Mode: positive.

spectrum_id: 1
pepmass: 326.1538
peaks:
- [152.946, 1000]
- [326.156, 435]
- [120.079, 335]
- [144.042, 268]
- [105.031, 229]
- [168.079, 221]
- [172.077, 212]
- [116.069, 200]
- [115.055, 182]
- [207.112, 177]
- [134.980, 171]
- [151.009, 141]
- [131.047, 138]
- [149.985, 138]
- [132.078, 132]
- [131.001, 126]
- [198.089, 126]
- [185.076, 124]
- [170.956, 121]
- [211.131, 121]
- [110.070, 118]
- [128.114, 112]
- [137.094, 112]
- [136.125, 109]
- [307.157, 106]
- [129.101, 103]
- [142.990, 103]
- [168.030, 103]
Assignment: Likely formula C14H25NO6 ([M+Na]+, ion C14H25NNaO6+). Likely class: Carboxylic acids and derivatives. Another ion of the same compound would help confirm this. Observed at 6.8 min.

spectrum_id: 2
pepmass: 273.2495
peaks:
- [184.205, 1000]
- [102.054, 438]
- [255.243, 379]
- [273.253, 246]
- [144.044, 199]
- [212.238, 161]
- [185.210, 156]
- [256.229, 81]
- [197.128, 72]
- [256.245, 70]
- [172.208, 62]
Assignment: Main product ions: 184.205 C12H26N+, 102.054 C4H8NO2+. Ion formula probably C15H33N2O2+. Observed at 6.8 min.

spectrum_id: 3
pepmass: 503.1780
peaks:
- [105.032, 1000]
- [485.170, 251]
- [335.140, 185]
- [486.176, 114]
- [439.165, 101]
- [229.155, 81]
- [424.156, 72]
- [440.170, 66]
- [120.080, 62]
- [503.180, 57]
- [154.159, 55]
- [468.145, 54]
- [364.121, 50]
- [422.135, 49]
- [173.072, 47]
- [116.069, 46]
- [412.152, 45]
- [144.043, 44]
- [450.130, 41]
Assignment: Peaks explained: 485.170 C28H25N2O6+, 439.165 C27H23N2O4+, 105.032 C7H5O+. Likely formula C28H26N2O7 ([M+H]+, ion C28H27N2O7+). Observed at 6.8 min.

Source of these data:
Organism or sample type: Photorhabdus or Xenorhabdus
MS platform: impact
Preparation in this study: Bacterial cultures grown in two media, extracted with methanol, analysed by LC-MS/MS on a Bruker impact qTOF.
Sample: method: Bruker impact qTOF LC-MS/MS; extract: methanol; material: bacterial culture extract
Dataset: PhotoXeno Thai screen
Keywords: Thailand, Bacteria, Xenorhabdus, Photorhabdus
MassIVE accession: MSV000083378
